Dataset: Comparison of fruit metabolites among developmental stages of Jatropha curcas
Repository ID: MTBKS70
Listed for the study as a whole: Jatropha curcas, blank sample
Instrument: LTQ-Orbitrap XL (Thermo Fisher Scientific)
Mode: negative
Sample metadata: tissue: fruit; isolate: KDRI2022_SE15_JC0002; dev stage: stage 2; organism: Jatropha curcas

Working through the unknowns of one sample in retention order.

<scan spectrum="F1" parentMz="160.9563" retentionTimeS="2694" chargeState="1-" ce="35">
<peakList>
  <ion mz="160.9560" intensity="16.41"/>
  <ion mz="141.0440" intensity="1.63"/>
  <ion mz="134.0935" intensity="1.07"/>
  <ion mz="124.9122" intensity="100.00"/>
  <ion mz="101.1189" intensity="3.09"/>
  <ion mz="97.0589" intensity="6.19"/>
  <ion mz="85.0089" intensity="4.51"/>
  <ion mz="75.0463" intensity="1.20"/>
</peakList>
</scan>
Tentative composition C6H3Cl2O-. This scan alone may not settle the call. Much of the strong signal is not assigned to this ion.

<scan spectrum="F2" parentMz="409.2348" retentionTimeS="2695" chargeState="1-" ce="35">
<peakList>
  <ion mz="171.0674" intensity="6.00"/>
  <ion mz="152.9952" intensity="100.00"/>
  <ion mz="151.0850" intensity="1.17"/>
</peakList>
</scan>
A weak lead: LPA 16:0, C19H39O7P, [M-H]-.
Peak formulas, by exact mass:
152.9952 C3H6O5P-
171.0674 C8H11O4-

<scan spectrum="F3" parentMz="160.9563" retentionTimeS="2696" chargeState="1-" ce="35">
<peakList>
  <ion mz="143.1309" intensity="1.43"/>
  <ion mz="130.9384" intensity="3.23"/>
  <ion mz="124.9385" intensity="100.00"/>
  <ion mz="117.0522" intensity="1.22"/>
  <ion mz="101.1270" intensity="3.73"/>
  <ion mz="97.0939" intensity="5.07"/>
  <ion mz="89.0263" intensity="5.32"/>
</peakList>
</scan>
Ion formula C6H3Cl2O-; adduct and structure open. This scan alone may not settle the call.

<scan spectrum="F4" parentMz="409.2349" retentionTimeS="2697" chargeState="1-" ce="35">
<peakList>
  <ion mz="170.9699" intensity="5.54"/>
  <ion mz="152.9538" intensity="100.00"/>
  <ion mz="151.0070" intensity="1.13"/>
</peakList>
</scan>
Tentative composition C19H38O7P-. This scan alone may not settle the call. Much of the strong signal is not assigned to this ion.

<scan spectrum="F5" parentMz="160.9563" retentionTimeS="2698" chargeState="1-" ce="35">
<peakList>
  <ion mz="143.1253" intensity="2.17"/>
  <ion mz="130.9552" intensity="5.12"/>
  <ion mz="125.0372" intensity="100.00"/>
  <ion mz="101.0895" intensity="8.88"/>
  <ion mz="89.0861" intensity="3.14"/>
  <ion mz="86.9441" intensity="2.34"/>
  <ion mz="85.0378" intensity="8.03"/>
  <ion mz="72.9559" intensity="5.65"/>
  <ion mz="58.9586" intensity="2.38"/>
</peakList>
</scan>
Ion formula C6H3Cl2O-; adduct and structure open. This scan alone may not settle the call. Much of the strong signal is not assigned to this ion.

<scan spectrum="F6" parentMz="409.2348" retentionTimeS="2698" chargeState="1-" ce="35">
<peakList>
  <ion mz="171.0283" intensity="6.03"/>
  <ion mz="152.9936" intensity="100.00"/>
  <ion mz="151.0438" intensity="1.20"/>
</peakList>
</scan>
Tentative composition C19H38O7P-. Much of the strong signal is not assigned to this ion.

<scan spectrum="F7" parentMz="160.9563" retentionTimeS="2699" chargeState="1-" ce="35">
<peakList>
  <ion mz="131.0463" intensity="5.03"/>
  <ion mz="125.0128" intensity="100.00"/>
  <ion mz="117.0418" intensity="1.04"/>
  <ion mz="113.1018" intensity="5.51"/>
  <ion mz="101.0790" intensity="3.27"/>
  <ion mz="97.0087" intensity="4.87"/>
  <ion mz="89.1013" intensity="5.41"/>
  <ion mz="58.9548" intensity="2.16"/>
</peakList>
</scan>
Ion formula C6H3Cl2O-; adduct and structure open. This scan alone may not settle the call. Much of the strong signal is not assigned to this ion.

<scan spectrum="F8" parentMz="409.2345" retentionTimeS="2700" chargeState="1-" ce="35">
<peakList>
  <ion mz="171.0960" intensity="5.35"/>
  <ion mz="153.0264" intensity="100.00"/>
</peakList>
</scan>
Tentative composition C19H38O7P-. This scan alone may not settle the call. Much of the strong signal is not assigned to this ion.
